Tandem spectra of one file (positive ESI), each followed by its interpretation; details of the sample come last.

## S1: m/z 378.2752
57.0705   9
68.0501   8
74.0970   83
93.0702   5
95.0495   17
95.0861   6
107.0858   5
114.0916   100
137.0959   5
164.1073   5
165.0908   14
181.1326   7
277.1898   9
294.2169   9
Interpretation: Tentative formulas, best first: C21H36N3O3+ (score 0.71, explains 63%). If right, neutral C21H35N3O3, [M+H]+. Assuming C21H36N3O3+: fragment formulas: 165.0908 C10H13O2+, 164.1073 C10H14NO+, 137.0959 C9H13O+, 114.0916 C6H12NO+, 107.0858 C8H11+, 95.0861 C7H11+, 95.0495 C6H7O+, 93.0702 C7H9+, 74.0970 C4H12N+, 68.0501 C4H6N+, 57.0705 C4H9+. Elutes at 7.5 min.

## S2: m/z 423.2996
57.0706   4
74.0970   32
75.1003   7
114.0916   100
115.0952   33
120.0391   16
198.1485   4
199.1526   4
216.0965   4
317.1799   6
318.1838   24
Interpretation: Small ions: 114.0916 C6H12NO+, 74.0970 C4H12N+. Elutes at 7.5 min.

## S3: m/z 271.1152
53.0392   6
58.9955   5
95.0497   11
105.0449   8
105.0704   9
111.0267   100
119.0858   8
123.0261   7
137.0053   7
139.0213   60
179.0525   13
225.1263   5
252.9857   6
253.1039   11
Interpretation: Likely formula C17H18OS ([M+H]+, ion C17H19OS+). Estimated probability 0.79. Elutes at 7.8 min.
Assigned peaks: m/z 179.0525 C10H11OS+ (loss of C7H8); m/z 139.0213 C7H7OS+; m/z 137.0053 C7H5OS+; m/z 123.0261 C7H7S+; m/z 119.0858 C9H11+; m/z 111.0267 C6H7S+; m/z 105.0704 C8H9+; m/z 95.0497 C6H7O+; m/z 58.9955 C2H3S+; m/z 53.0392 C4H5+

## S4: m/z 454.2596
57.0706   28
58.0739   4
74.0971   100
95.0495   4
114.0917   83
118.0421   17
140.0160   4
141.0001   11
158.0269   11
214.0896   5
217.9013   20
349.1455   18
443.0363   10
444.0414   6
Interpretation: Small ions: 114.0917 C6H12NO+, 74.0971 C4H12N+. Elutes at 7.7 min.

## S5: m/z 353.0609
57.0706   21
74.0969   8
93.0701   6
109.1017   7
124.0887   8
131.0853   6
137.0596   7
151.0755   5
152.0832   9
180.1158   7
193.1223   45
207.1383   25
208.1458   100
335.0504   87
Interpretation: Neutral losses: H2O to 335.0504. Small ions: 109.1017 C8H13+, 93.0701 C7H9+, 74.0969 C4H12N+. Elutes at 8.0 min.

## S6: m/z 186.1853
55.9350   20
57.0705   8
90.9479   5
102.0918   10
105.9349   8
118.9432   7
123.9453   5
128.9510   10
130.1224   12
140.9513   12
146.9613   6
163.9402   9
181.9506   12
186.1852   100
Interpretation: The ion is C11H24NO+. Elutes at 8.1 min.

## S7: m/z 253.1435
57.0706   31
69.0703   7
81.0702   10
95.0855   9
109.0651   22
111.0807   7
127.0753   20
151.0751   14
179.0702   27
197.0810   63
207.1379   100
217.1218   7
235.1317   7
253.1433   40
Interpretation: Likely formula C14H20O4 ([M+H]+, ion C14H21O4+). Estimated probability 0.87. Elutes at 7.4 min.
Assigned peaks: m/z 253.1433 C14H21O4+ (precursor); m/z 207.1379 C13H19O2+ (loss of CH2O2); m/z 197.0810 C10H13O4+ (loss of C4H8); m/z 179.0702 C10H11O3+ (loss of C4H10O); m/z 151.0751 C9H11O2+; m/z 127.0753 C7H11O2+; m/z 111.0807 C7H11O+; m/z 109.0651 C7H9O+; m/z 95.0855 C7H11+; m/z 81.0702 C6H9+; m/z 69.0703 C5H9+; m/z 57.0706 C4H9+

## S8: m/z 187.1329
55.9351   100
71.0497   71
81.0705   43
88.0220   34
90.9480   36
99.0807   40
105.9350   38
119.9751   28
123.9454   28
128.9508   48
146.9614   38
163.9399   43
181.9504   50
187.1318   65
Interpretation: Small ions: 99.0807 C6H11O+, 81.0705 C6H9+, 71.0497 C4H7O+. Elutes at 8.5 min.

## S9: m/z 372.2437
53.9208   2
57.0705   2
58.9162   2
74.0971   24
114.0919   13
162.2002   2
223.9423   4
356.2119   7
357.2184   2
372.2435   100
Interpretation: [M]+ of C25H30N3; best candidate, uncertain: Gentian violet cation, CN(C)c1ccc(C(=C2C=CC(=[N+](C)C)C=C2)c2ccc(N(C)C)cc2)cc1. Estimated probability 0.52. Elutes at 8.3 min.
Assigned peaks: m/z 372.2435 C25H30N3+ (precursor); m/z 74.0971 C4H12N+; m/z 57.0705 C4H9+

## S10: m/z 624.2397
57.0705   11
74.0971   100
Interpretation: Tentative formulas, best first: C24H44NNaO14P+ (score 0.17, explains 79%). Small ions: 74.0971 C4H12N+, 57.0705 C4H9+. Elutes at 8.0 min.

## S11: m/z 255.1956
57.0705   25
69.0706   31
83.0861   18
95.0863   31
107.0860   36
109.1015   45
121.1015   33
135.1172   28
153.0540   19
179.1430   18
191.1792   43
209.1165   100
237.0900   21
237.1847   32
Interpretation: The ion is C15H27O3+. Estimated probability 1.00. Elutes at 8.6 min.
Assigned peaks: m/z 237.1847 C15H25O2+ (loss of H2O); m/z 191.1792 C14H23+ (loss of CH2O2 + H2O); m/z 179.1430 C12H19O+ (loss of C3H8O2); m/z 135.1172 C10H15+; m/z 121.1015 C9H13+; m/z 109.1015 C8H13+; m/z 107.0860 C8H11+; m/z 95.0863 C7H11+; m/z 83.0861 C6H11+; m/z 69.0706 C5H9+; m/z 57.0705 C4H9+

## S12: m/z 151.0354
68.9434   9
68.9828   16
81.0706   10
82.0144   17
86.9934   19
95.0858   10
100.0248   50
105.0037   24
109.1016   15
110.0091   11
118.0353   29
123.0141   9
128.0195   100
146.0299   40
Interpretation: Reads as magnesium adduct ion (MgC5H7N2O2+). Estimated probability 0.79. Elutes at 8.6 min.

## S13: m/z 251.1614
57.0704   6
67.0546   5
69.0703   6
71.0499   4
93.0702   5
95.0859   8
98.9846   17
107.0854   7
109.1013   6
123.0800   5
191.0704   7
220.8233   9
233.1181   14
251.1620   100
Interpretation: Small ions: 109.1013 C8H13+, 95.0859 C7H11+, 69.0703 C5H9+, 67.0546 C5H7+, 57.0704 C4H9+. Elutes at 9.0 min.

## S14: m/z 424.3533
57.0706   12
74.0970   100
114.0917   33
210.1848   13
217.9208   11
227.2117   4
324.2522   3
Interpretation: Tentative formulas, best first: C24H46N3O3+ (score 0.33, explains 47%). Small ions: 114.0917 C6H12NO+, 74.0970 C4H12N+. Elutes at 8.1 min.

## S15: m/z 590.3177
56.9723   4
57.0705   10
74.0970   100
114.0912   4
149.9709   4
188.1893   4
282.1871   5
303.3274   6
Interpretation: Small ions: 74.0970 C4H12N+, 57.0705 C4H9+. Elutes at 9.5 min.

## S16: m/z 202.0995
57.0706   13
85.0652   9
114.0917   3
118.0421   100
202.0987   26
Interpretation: Tentative formulas, best first: C10H17ClNO+ (score 0.15, explains 58%). Small ions: 85.0652 C5H9O+. Elutes at 8.1 min.

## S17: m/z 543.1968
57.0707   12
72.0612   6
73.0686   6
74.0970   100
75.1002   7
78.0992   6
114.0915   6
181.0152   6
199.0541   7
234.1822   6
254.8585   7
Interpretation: Small ions: 114.0915 C6H12NO+, 74.0970 C4H12N+. Elutes at 9.5 min.

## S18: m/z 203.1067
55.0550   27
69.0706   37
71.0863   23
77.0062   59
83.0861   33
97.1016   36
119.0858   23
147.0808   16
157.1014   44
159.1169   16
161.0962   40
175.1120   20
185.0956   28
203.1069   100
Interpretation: The ion is C13H15O2+. Estimated probability 1.00. Elutes at 7.3 min.
Assigned peaks: m/z 203.1069 C13H15O2+ (precursor); m/z 175.1120 C12H15O+ (loss of CO); m/z 161.0962 C11H13O+ (loss of C2H2O); m/z 159.1169 C12H15+ (loss of CO2); m/z 157.1014 C12H13+ (loss of CH2O2); m/z 147.0808 C10H11O+ (loss of C3H4O); m/z 119.0858 C9H11+ (loss of C4H4O2); m/z 83.0861 C6H11+; m/z 71.0863 C5H11+; m/z 69.0706 C5H9+; m/z 55.0550 C4H7+

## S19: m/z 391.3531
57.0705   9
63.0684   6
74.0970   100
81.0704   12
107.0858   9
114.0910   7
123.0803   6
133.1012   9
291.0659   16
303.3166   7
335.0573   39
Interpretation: Small ions: 133.1012 C10H13+, 107.0858 C8H11+, 81.0704 C6H9+, 74.0970 C4H12N+, 57.0705 C4H9+. Elutes at 9.4 min.

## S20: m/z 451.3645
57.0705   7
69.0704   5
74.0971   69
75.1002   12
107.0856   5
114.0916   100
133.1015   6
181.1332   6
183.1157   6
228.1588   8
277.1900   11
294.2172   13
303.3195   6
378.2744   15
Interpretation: Tentative formulas, best first: C25H47N4O3+ (score 0.16, explains 50%). Small ions: 133.1015 C10H13+, 114.0916 C6H12NO+, 74.0971 C4H12N+, 69.0704 C5H9+, 57.0705 C4H9+. Elutes at 7.5 min.

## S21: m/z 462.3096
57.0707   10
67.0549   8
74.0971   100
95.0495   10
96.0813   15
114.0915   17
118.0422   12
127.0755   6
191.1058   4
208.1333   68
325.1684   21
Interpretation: Small ions: 127.0755 C7H11O2+, 114.0915 C6H12NO+, 96.0813 C6H10N+, 95.0495 C6H7O+, 74.0971 C4H12N+. Elutes at 7.4 min.

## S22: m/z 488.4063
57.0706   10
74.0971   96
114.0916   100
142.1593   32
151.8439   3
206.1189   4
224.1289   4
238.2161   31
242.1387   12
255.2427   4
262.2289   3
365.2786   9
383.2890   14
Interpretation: Tentative formulas, best first: C26H54N3O5+ (score 0.21, explains 55%). Small ions: 142.1593 C9H20N+, 114.0916 C6H12NO+, 74.0971 C4H12N+. Elutes at 8.6 min.

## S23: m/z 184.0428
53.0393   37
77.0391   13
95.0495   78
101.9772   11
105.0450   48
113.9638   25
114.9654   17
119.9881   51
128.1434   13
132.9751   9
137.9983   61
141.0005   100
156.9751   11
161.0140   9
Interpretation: Likely formula C8H9NO2S ([M+H]+, ion C8H10NO2S+). Class: Benzene and substituted derivatives. Estimated probability 0.84. Elutes at 9.3 min.
Chance of each structure for C8H9NO2S [M+H]+: 1-(benzenesulfonyl)aziridine, O=S(=O)(c1ccccc1)N1CC1, p=0.19; N-ethenylbenzenesulfonamide, C=CNS(=O)(=O)c1ccccc1, p=0.08; none of these, p=0.73
Assigned peaks: m/z 141.0005 C6H5O2S+ (loss of C2H5N); m/z 113.9638 C3NO2S+ (loss of C5H10); m/z 95.0495 C6H7O+ (loss of C2H3NOS); m/z 77.0391 C6H5+; m/z 53.0393 C4H5+

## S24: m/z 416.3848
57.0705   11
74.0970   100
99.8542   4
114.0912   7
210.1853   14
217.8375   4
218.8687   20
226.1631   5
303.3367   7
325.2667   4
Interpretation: Tentative formulas, best first: C23H50N3O3+ (score 0.34, explains 39%). Small ions: 74.0970 C4H12N+. Elutes at 8.5 min.

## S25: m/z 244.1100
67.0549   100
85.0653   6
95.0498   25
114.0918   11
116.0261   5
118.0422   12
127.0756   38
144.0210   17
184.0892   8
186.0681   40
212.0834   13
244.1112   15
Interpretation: Tentative formulas, best first: C11H19NO3P+ (score 0.56, explains 84%); C12H19ClNO2+ (score 0.14, explains 77%). If right, neutral C11H18NO3P, [M+H]+. Neutral losses: CH4O to 212.0834. Small ions: 127.0756 C7H11O2+, 114.0918 C6H12NO+, 95.0498 C6H7O+, 85.0653 C5H9O+, 67.0549 C5H7+. Elutes at 7.8 min.

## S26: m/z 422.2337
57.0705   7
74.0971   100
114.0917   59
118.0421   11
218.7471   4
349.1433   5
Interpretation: Tentative formulas, best first: C26H32NO4+ (score 0.21, explains 69%). Small ions: 114.0917 C6H12NO+, 74.0971 C4H12N+, 57.0705 C4H9+. Elutes at 8.2 min.

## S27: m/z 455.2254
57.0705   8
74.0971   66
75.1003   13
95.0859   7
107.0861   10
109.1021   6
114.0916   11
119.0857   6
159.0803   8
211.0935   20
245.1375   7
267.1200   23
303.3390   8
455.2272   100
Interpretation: Small ions: 119.0857 C9H11+, 114.0916 C6H12NO+, 107.0861 C8H11+, 95.0859 C7H11+, 74.0971 C4H12N+, 57.0705 C4H9+. Elutes at 7.3 min.

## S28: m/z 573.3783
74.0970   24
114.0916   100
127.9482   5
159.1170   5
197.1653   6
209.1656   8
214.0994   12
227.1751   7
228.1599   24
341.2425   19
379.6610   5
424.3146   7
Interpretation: Small ions: 114.0916 C6H12NO+, 74.0970 C4H12N+. Elutes at 7.3 min.

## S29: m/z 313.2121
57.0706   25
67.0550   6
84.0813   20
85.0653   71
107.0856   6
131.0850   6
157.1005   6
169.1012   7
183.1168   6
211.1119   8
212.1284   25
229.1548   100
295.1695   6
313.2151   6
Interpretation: Tentative composition C16H29N2O4+. Estimated probability 0.66. Elutes at 7.8 min.
Assigned peaks: m/z 313.2151 C16H29N2O4+ (precursor); m/z 229.1548 C11H21N2O3+ (loss of C5H8O); m/z 212.1284 C11H18NO3+; m/z 183.1168 C14H15+; m/z 169.1012 C13H13+; m/z 131.0850 C10H11+; m/z 107.0856 C8H11+; m/z 85.0653 C5H9O+; m/z 84.0813 C5H10N+; m/z 67.0550 C5H7+; m/z 57.0706 C4H9+

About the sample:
Source given for the study: environmental samples
Mass spectrometer: Q Exactive
Material: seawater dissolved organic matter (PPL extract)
Setting: shipboard incubation experiment
Method: LC-MS/MS positive mode, Q Exactive
Project: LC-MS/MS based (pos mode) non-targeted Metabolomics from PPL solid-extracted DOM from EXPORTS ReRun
